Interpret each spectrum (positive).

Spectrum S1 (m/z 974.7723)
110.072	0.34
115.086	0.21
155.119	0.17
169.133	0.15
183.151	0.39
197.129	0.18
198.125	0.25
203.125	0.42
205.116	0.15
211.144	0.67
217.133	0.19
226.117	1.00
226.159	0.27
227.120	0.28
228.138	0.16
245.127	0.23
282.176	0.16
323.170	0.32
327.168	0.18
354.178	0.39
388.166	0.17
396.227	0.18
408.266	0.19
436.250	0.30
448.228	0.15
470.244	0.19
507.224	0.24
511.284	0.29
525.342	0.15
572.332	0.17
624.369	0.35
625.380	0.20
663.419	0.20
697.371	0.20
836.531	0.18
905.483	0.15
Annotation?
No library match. Formula: undetermined. Low-mass fragments fit 155.119 C8H15N2O+, 115.086 C5H11N2O+. Retention 5.2 min.

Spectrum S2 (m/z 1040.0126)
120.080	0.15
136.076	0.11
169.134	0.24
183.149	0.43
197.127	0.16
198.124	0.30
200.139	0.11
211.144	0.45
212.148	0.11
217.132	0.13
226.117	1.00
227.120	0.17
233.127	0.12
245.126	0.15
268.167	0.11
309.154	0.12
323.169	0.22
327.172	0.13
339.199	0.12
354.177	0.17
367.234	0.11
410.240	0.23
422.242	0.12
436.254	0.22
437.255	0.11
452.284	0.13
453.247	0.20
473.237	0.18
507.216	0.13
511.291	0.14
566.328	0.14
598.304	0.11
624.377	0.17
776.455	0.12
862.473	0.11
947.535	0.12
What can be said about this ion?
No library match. Formula: undetermined. Low-mass fragments fit 169.134 C9H17N2O+, 136.076 C8H10NO+, 120.080 C8H10N+. Retention 5.0 min.

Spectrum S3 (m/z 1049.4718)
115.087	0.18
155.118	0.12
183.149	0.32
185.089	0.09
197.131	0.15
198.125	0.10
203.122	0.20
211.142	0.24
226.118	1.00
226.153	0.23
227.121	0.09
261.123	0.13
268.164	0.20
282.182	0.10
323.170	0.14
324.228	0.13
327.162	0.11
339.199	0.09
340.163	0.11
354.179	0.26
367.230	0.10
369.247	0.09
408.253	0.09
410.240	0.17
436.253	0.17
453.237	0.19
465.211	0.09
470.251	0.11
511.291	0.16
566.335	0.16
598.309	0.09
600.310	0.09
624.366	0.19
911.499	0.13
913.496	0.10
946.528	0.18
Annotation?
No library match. Formula: undetermined. Low-mass fragments fit 155.118 C8H15N2O+, 115.087 C5H11N2O+. Retention 5.3 min.

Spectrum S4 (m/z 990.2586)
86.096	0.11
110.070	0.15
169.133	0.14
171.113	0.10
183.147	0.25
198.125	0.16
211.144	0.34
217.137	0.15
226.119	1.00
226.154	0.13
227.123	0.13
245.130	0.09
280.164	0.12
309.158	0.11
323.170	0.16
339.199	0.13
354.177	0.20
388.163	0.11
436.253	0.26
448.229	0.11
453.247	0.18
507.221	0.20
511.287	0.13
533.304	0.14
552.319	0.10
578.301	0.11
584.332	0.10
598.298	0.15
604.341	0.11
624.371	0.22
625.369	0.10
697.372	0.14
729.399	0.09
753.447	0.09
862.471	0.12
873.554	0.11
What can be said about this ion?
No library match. Formula: undetermined. Low-mass fragments fit 86.096 C5H12N+. Retention 5.2 min.

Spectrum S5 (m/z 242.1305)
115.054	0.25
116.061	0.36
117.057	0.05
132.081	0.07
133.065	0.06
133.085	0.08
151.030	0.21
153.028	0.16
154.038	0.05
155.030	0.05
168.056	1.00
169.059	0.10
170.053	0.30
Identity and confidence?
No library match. Formula: undetermined. Low-mass fragments fit 132.081 C9H10N+. Retention 3.6 min.

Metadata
Organism or sample type: Homo sapiens
MS platform: maXis
Clinical group: healthy
Extract: methanol-water (4:1)
Material: breast milk
Method: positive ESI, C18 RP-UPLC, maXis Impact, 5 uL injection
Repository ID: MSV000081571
